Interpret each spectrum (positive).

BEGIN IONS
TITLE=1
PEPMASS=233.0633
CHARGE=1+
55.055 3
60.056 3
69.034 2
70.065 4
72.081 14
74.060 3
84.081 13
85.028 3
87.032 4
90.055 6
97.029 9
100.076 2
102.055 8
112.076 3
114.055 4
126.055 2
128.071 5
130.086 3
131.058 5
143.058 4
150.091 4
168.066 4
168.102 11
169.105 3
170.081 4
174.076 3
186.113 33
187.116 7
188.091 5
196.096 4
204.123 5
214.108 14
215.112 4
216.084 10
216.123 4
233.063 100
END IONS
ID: By mass alone: 168.066 C8H10NO3+, 128.071 C6H10NO2+, 126.055 C6H8NO2+, 114.055 C5H8NO2+, 112.076 C6H10NO+, 102.055 C4H8NO2+, 97.029 C5H5O2+, 90.055 C3H8NO2+, 74.060 C3H8NO+, 70.065 C4H8N+, 69.034 C4H5O+, 55.055 C4H7+. Retention time: 0.3 min.

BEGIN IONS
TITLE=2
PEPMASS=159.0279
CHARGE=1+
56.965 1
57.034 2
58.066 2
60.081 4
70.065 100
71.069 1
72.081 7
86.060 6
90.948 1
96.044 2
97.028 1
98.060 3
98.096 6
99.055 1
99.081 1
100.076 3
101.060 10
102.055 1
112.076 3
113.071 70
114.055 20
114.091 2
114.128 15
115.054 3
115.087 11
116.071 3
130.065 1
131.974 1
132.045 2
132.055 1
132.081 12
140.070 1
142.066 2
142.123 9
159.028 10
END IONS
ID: No annotation. Retention time: 0.5 min.

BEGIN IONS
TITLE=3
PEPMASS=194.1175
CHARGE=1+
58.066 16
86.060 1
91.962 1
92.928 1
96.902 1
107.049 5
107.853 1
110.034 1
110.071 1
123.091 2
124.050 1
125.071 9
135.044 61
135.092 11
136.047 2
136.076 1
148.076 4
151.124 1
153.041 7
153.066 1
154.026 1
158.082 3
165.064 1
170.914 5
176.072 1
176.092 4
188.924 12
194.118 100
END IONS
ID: Likely formula C11H16NO2 ([M]+, ion C11H16NO2+). Confidence 0.80. Retention time: 0.4 min.
Assigned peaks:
  194.118 C11H16NO2+ precursor
  148.076 C9H10NO+
  135.044 C8H7O2+
  107.049 C7H7O+
  58.066 C3H8N+
Chance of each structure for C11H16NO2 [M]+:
  (4-carboxyphenyl)methyl-trimethylazanium, C[N+](C)(C)Cc1ccc(C(=O)O)cc1: 61%
  (3-carboxyphenyl)methyl-trimethylazanium, C[N+](C)(C)Cc1cccc(C(=O)O)c1: 3%
  none of these: 36%

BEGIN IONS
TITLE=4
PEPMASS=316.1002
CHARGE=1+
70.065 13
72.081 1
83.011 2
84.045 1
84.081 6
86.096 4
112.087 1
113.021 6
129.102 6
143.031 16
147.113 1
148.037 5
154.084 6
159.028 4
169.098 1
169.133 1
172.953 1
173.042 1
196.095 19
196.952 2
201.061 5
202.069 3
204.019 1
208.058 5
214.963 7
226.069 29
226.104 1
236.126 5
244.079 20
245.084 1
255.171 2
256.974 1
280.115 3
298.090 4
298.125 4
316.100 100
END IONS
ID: [M+Na]+ of C11H19NO8; best candidate, uncertain: N-Acetylmuramic Acid, CC(=O)NC1C(O)OC(CO)C(O)C1OC(C)C(=O)O. Confidence 0.65. Retention time: 0.4 min.
Assigned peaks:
  316.100 C11H19NNaO8+ precursor
  298.090 C11H17NNaO7+
  244.079 C8H15NNaO6+
  226.069 C8H13NNaO5+
  208.058 C8H11NNaO4+
  202.069 C6H13NNaO5+
  201.061 C5H13O8+
  196.095 C8H15NNaO3+
  154.084 C6H13NNaO2+
  148.037 C6H7NNaO2+
  143.031 C4H8NaO4+
  113.021 C3H6NaO3+
  86.096 C5H12N+
  84.081 C5H10N+
  84.045 C4H6NO+
  83.011 C2H4NaO2+
  70.065 C4H8N+
Chance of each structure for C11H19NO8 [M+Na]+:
  N-Acetylmuramic Acid, CC(=O)NC1C(O)OC(CO)C(O)C1OC(C)C(=O)O: 73%
  none of these: 27%

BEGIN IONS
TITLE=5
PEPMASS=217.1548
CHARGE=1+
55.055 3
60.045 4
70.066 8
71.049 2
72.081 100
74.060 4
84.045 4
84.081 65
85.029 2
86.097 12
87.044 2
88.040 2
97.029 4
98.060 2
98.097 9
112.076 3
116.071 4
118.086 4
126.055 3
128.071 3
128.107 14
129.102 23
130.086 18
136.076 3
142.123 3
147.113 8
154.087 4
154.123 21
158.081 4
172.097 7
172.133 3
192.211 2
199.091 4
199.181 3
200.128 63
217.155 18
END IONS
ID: [M+H]+ of C10H20N2O3; best candidate, uncertain: Lys-C4:0, CCCC(=O)NC(CCCCN)C(=O)O. Confidence 0.54. Retention time: 0.4 min.
Assigned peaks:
  217.155 C10H21N2O3+ precursor
  200.128 C10H18NO3+
  172.097 C8H14NO3+
  154.123 C9H16NO+
  154.087 C8H12NO2+
  147.113 C6H15N2O2+
  130.086 C6H12NO2+
  129.102 C6H13N2O+
  128.107 C7H14NO+
  98.097 C6H12N+
  97.029 C5H5O2+
  86.097 C5H12N+
  84.081 C5H10N+
  74.060 C3H8NO+
  72.081 C4H10N+
  70.066 C4H8N+
Chance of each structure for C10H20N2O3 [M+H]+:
  Lys-C4:0, CCCC(=O)NC(CCCCN)C(=O)O: 54%
  C4:0 N-Acyl Lysine, CCCC(=O)NCCCCC(N)C(=O)O: 4%
  none of these: 42%

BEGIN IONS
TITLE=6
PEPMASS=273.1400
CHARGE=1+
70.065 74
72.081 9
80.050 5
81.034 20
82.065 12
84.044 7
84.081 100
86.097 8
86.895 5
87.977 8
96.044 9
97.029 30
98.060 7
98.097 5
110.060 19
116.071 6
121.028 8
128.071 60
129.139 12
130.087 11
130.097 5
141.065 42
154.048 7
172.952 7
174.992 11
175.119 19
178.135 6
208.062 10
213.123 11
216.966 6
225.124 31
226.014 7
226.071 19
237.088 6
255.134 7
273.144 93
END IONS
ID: By mass alone: 130.087 C6H12NO2+, 129.139 C7H17N2+, 128.071 C6H10NO2+, 116.071 C5H10NO2+, 110.060 C6H8NO+, 98.097 C6H12N+, 96.044 C5H6NO+, 86.097 C5H12N+, 84.081 C5H10N+, 82.065 C5H8N+, 72.081 C4H10N+, 70.065 C4H8N+. Retention time: 0.3 min.

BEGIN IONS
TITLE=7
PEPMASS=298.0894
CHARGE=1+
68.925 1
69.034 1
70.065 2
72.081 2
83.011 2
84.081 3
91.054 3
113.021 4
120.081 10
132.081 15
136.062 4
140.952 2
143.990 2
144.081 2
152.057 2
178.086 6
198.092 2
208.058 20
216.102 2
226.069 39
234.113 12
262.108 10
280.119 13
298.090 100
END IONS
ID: Tentative composition C11H17NNaO7+. Confidence 0.65. Retention time: 0.5 min.
Assigned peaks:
  298.090 C11H17NNaO7+ precursor
  226.069 C8H13NNaO5+
  208.058 C8H11NNaO4+
  178.086 C10H12NO2+
  144.081 C10H10N+
  143.990 C2H3NNaO5+
  132.081 C9H10N+
  120.081 C8H10N+
  113.021 C3H6NaO3+
  91.054 C7H7+
  84.081 C5H10N+
  83.011 C2H4NaO2+
  72.081 C4H10N+
  70.065 C4H8N+
Chance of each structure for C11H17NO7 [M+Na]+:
  CC(O)=NC1C2OCC(O2)C(O)C1OC(C)C(=O)O: 30%
  none of these: 70%

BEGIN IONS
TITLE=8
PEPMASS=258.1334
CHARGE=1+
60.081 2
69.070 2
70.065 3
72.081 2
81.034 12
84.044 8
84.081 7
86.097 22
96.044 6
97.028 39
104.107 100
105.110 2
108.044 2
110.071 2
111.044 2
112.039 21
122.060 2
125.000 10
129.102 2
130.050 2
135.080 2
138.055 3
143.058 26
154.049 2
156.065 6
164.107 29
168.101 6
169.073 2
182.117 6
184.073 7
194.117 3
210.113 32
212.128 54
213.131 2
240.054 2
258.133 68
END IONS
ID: Ion formula C12H20NO5+; adduct and structure open. A better scan would help confirm this. Confidence 0.96. Retention time: 0.4 min.
Assigned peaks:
  258.133 C12H20NO5+ precursor
  212.128 C11H18NO3+
  210.113 C11H16NO3+
  182.117 C10H16NO2+
  168.101 C9H14NO2+
  164.107 C10H14NO+
  156.065 C7H10NO3+
  112.039 C5H6NO2+
  104.107 C5H14NO+
  97.028 C5H5O2+
  96.044 C5H6NO+
  86.097 C5H12N+
  84.081 C5H10N+
  84.044 C4H6NO+
  81.034 C5H5O+

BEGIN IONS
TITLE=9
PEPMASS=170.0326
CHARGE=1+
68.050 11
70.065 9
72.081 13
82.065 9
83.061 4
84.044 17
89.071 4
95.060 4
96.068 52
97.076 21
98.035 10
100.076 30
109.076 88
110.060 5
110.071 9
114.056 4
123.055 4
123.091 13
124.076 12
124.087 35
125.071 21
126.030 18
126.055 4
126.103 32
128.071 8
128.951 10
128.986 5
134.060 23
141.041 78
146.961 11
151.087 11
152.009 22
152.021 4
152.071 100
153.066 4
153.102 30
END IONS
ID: Tentative composition C4H9KN3O2+. This ion alone may not settle the call. Retention time: 0.3 min.

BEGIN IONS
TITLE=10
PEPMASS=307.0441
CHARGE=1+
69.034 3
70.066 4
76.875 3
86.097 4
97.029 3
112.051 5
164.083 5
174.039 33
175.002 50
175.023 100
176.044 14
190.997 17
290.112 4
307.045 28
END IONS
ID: Losses from the precursor: C5H8O4 to 175.002. Ranked ion formulas (unconfirmed): C8H12N4O7P+, score 0.19. Retention time: 0.5 min.

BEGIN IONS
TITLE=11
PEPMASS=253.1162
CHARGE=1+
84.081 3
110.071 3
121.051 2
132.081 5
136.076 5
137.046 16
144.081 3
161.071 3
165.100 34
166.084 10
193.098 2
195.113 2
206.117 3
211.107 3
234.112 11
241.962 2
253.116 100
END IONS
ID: [M+Na]+ of C10H18N2O4; best candidate, uncertain: N,N'-Diacetyl-lysine, CC(=O)NCCCCC(NC(C)=O)C(=O)O. Confidence 0.69. Retention time: 0.5 min.
Assigned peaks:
  253.116 C10H18N2NaO4+ precursor
  211.107 C10H15N2O3+
  195.113 C10H15N2O2+
  193.098 C10H13N2O2+
  166.084 C7H13NNaO2+
  165.100 C7H14N2NaO+
  161.071 C9H9N2O+
  136.076 C8H10NO+
  132.081 C9H10N+
  84.081 C5H10N+
Chance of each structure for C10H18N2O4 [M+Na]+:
  N,N'-Diacetyl-lysine, CC(=O)NCCCCC(NC(C)=O)C(=O)O: 69%
  none of these: 31%

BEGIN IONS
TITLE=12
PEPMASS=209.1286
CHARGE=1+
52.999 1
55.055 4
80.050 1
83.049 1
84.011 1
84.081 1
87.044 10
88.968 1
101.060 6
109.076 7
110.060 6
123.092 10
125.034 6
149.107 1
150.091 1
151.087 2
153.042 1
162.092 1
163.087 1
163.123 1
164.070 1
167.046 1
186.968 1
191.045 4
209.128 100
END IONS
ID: Tentative composition C11H17N2O2+. Confidence 0.55. Retention time: 0.5 min.
Assigned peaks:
  209.128 C11H17N2O2+ precursor
  164.070 C9H10NO2+
  163.123 C10H15N2+
  163.087 C9H11N2O+
  162.092 C10H12NO+
  151.087 C8H11N2O+
  150.091 C9H12NO+
  149.107 C9H13N2+
  125.034 C5H5N2O2+
  123.092 C7H11N2+
  110.060 C6H8NO+
  109.076 C6H9N2+
  101.060 C5H9O2+
  87.044 C4H7O2+
  84.081 C5H10N+
  83.049 C5H7O+
  80.050 C5H6N+
  55.055 C4H7+

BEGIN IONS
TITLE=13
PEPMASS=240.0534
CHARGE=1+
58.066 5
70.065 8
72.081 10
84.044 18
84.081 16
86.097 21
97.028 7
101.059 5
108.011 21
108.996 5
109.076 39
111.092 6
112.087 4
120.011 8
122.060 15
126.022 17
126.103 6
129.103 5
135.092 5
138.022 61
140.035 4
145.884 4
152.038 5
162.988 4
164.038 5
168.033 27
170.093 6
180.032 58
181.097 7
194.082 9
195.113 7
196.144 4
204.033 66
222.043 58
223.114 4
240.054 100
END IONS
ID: Ion formula C7H14NO6S+; adduct and structure open. A better scan would help confirm this. Confidence 0.96. Retention time: 0.4 min.
Assigned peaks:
  240.054 C7H14NO6S+ precursor
  222.043 C7H12NO5S+
  204.033 C7H10NO4S+
  180.032 C5H10NO4S+
  168.033 C4H10NO4S+
  164.038 C5H10NO3S+
  152.038 C4H10NO3S+
  138.022 C3H8NO3S+
  126.022 C2H8NO3S+
  122.060 C7H8NO+
  120.011 C3H6NO2S+
  108.996 C2H5O3S+
  108.011 C2H6NO2S+
  101.059 C5H9O2+
  97.028 C5H5O2+
  86.097 C5H12N+
  84.081 C5H10N+
  84.044 C4H6NO+
  72.081 C4H10N+
  70.065 C4H8N+
  58.066 C3H8N+
Chance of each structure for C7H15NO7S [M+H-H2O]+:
  O=CC(O)C(O)C(O)CNCCS(=O)(=O)O (in silico): 20%
  none of these: 80%

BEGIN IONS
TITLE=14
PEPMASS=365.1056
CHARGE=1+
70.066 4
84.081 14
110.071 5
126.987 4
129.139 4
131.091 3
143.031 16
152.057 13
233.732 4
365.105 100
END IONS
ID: By mass alone: 129.139 C7H17N2+, 110.071 C5H8N3+, 84.081 C5H10N+, 70.066 C4H8N+. Retention time: 0.5 min.

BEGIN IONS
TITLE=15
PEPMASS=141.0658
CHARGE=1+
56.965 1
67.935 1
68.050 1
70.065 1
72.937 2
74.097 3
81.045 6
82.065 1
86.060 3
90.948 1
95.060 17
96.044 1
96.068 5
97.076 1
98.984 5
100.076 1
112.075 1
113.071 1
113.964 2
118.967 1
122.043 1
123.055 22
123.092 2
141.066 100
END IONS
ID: Likely formula C6H8N2O2 ([M+H]+, ion C6H9N2O2+). Confidence 0.75. Retention time: 0.4 min.
Assigned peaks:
  141.066 C6H9N2O2+ precursor
  123.055 C6H7N2O+
  97.076 C5H9N2+
  96.044 C5H6NO+
  95.060 C5H7N2+
  86.060 C4H8NO+
  82.065 C5H8N+
  81.045 C4H5N2+
  70.065 C4H8N+
Chance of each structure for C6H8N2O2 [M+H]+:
  imidazole propionate, O=C(O)CCc1c[nH]cn1: 33%
  none of these: 67%

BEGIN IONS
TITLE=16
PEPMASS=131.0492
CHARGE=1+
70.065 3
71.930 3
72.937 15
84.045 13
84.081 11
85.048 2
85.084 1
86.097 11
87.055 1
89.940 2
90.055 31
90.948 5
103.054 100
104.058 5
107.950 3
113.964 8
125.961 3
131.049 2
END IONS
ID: Losses from the precursor: CO to 103.054. By mass alone: 103.054 C8H7+, 84.081 C5H10N+. Retention time: 0.5 min.

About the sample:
Source: Rattus norvegicus
Instrument: Q Exactive
Study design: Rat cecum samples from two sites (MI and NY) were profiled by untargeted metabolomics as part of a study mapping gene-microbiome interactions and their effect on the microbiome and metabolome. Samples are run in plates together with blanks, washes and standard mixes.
This injection: material: cecum; method: C18 reverse phase, positive mode, Q Exactive; setting: site NY; extract: 50% MeOH
Dataset: CMI - SEED - Cecum Metabolomics
